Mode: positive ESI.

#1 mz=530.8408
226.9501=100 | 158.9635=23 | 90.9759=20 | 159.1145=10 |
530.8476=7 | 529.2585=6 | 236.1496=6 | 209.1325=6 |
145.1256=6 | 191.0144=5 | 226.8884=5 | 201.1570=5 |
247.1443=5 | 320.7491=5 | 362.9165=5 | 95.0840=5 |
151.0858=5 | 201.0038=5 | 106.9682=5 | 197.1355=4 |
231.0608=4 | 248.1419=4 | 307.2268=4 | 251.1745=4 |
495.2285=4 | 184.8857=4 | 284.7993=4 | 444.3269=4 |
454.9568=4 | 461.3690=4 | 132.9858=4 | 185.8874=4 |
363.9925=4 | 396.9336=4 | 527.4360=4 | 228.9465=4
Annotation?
Reads as inorganic or metal-containing ion. This scan alone may not settle the call. It comes off at 573 s.

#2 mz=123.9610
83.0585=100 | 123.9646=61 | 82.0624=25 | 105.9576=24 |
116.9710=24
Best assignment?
Reads as inorganic or metal-containing ion. It comes off at 567 s.

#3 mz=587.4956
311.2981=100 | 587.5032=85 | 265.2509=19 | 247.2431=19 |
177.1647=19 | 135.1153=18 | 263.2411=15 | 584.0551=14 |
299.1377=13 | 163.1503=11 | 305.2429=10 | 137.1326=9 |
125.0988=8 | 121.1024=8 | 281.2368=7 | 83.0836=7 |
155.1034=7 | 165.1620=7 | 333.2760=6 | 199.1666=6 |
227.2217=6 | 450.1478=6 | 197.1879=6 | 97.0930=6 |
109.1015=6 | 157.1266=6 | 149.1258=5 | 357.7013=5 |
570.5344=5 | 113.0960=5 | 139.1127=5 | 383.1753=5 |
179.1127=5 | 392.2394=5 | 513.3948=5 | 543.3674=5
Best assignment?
Low-mass fragments fit 139.1127 C9H15O+, 137.1326 C10H17+, 121.1024 C9H13+, 109.1015 C8H13+. It comes off at 569 s.

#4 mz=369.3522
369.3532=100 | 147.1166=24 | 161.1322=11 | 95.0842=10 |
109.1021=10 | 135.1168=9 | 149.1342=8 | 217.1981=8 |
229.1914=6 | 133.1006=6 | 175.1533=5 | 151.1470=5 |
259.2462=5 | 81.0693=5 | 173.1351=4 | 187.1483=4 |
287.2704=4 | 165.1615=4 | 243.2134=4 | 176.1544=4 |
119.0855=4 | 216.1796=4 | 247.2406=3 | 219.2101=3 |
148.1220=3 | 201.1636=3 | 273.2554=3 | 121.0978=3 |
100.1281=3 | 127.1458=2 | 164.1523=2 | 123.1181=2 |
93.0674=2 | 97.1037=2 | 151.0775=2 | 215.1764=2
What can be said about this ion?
[M+H-H2O]+ of C27H46O; probably Cholesterol, CC(C)CCCC(C)C1CCC2C3CC=C4CC(O)CCC4(C)C3CCC12C or a near isomer. Class: Steroids and steroid derivatives. It comes off at 569 s.
Possible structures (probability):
  Cholesterol, CC(C)CCCC(C)C1CCC2C3CC=C4CC(O)CCC4(C)C3CCC12C as [M+H-H2O]+, p=32%
  CCCCCCC(C)C1CCC2C3CC=C4CC(O)CCC4(C)C3CCC12C as [M+H-H2O]+, p=8%
  CC(CCC(C)(C)C)C1CCC2C3CC=C4CC(O)CCC4(C)C3CCC12C as [M+H-H2O]+, p=7%
  5-beta-cholestan-3-beta,6-beta-diol, CC(C)CCCC(C)C1CCC2C3CC(O)C4CC(O)CCC4(C)C3CCC12C as [M+H-2H2O]+, p=7%
  CCC(C)CCC(C)C1CCC2C3CC=C4CC(O)CCC4(C)C3CCC12C as [M+H-H2O]+ (in silico), p=3%
  none of these, p=43%
Peak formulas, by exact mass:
  m/z 369.3532 C27H45+ precursor
  m/z 247.2406 C18H31+
  m/z 219.2101 C16H27+
  m/z 201.1636 C15H21+
  m/z 187.1483 C14H19+
  m/z 161.1322 C12H17+
  m/z 151.1470 C11H19+
  m/z 147.1166 C11H15+
  m/z 135.1168 C10H15+
  m/z 133.1006 C10H13+
  m/z 123.1181 C9H15+
  m/z 119.0855 C9H11+
  m/z 109.1021 C8H13+
  m/z 81.0693 C6H9+

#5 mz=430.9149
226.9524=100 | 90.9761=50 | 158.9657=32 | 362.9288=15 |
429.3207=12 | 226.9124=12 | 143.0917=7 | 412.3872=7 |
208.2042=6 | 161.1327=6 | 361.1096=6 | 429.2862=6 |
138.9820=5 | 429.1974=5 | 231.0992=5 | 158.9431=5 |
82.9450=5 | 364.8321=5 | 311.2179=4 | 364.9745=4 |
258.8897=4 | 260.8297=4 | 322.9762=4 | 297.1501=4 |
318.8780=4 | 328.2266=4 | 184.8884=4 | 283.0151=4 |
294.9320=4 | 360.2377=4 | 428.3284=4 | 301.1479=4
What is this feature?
Reads as inorganic or metal-containing ion. It comes off at 572 s.

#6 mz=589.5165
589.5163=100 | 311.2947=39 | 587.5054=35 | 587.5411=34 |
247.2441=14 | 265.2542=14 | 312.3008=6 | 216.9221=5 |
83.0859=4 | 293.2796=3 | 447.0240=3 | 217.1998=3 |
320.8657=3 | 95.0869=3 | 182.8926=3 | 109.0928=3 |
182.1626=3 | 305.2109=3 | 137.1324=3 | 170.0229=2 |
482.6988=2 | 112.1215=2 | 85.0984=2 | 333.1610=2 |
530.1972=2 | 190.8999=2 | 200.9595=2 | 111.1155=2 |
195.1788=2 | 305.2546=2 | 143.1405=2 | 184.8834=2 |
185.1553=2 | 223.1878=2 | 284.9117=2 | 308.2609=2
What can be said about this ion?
Ion formula probably C36H70NaO4+. This scan alone may not settle the call. It comes off at 565 s.

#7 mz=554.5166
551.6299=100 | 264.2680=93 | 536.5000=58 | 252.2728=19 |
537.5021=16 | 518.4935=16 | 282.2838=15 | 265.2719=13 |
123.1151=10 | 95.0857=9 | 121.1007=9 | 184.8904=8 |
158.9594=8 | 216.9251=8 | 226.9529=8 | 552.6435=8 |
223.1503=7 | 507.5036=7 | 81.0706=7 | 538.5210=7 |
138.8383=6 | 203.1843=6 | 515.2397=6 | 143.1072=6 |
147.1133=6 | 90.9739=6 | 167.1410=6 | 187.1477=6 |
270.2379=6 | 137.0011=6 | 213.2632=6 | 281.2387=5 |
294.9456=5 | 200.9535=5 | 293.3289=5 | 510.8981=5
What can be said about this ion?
Ion formula C34H68NO4+; adduct and structure open. It comes off at 564 s.

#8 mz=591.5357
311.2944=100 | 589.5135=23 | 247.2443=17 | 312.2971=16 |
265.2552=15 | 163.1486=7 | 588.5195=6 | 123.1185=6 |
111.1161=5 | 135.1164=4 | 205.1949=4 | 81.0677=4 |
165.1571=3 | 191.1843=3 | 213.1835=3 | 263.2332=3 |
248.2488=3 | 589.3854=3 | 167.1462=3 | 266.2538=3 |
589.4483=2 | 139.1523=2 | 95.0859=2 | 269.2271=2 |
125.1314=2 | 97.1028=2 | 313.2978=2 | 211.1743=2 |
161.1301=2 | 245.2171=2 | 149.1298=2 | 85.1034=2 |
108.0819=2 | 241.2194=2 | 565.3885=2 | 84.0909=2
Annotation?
Ion formula C38H71O4+; adduct and structure open. This scan alone may not settle the call. It comes off at 569 s.
Peak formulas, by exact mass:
  m/z 311.2944 C20H39O2+
  m/z 205.1949 C15H25+
  m/z 163.1486 C12H19+
  m/z 135.1164 C10H15+
  m/z 111.1161 C8H15+

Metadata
Organism or sample type: Homo sapiens
MS platform: impact
Time: day 24
Clinical group: healthy
Method: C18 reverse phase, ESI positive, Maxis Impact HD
Extract: ethanol-water (9:1)
Material: feces
Title: Malawi Legume Study
